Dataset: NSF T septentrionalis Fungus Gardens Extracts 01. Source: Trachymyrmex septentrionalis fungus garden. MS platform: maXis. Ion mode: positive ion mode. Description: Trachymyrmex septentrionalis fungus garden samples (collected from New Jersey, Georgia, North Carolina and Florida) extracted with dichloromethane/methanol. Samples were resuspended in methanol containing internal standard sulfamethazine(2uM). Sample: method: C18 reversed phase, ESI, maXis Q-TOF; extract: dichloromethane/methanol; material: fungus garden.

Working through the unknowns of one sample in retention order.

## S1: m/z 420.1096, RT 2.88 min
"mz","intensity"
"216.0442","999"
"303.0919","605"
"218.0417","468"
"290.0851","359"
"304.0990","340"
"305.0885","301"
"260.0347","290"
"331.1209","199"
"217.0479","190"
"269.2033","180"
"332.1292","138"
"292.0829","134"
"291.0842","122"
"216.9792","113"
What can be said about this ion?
Ranked ion formulas (unconfirmed): C18H21F3NO5S+, score 0.71.

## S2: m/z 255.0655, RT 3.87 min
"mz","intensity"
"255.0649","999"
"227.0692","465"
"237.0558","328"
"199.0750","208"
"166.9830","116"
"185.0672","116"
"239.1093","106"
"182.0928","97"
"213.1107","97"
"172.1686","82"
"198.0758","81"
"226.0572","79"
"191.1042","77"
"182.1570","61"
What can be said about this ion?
Precursor loses H2O to 237.0558. C15H11O4+; most likely C15H10O4 as [M+H]+. No structure assigned.

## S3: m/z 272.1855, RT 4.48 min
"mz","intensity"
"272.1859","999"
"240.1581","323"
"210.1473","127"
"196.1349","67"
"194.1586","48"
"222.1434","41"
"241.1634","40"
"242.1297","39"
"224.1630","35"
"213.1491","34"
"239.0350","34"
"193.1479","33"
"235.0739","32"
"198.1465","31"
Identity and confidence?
Ion formula probably C14H26NO4+.

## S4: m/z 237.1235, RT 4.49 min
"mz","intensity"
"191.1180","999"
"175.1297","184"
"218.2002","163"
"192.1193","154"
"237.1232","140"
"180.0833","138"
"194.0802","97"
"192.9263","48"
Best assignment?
Precursor loses CH2O2 to 191.1180. Assigned ions: 194.0802 C10H12NO3+, 191.1180 C11H15N2O+. C12H17N2O3+; most likely C12H16N2O3 as [M+H]+. No structure assigned. Confidence 0.73.
Chance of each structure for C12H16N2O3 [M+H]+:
  4-methyl-2-(pyridine-3-carbonylamino)pentanoic acid, CC(C)CC(NC(=O)c1cccnc1)C(=O)O: 46%
  other: 54%

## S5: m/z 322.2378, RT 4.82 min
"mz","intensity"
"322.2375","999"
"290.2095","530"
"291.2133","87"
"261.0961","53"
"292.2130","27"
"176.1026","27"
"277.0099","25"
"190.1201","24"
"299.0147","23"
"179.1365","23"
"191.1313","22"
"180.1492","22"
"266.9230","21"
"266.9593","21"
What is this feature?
The ion is C19H32NO3+. This scan alone may not settle the call.

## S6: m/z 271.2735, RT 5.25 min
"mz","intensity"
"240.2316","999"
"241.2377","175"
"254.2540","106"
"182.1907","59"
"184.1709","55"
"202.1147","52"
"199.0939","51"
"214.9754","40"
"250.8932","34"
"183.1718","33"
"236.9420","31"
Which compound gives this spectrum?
Precursor loses CH5N to 240.2316. [M+H]+ of C16H34N2O; a weak lead is N-[3-(methylamino)propyl]dodecanamide, CCCCCCCCCCCC(=O)NCCCNC or something close to it. This scan alone may not settle the call. Confidence 0.54.
Chance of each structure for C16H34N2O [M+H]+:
  N-[3-(methylamino)propyl]dodecanamide, CCCCCCCCCCCC(=O)NCCCNC: 54%
  other: 46%

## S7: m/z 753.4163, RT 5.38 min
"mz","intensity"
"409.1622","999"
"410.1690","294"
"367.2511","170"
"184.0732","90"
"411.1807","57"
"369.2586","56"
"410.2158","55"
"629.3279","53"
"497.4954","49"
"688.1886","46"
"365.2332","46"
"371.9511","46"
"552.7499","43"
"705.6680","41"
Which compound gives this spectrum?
Ranked ion formulas (unconfirmed): C38H61N2O13+, score 0.18.

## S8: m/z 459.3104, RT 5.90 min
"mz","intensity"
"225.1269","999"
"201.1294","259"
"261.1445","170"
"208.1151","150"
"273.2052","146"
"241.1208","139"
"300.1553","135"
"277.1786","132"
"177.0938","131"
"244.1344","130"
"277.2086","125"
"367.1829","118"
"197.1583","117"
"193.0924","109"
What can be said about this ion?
Main product ions: 277.1786 C17H25O3+, 273.2052 C15H29O4+, 225.1269 C16H17O+. Ion formula probably C28H43O5+.
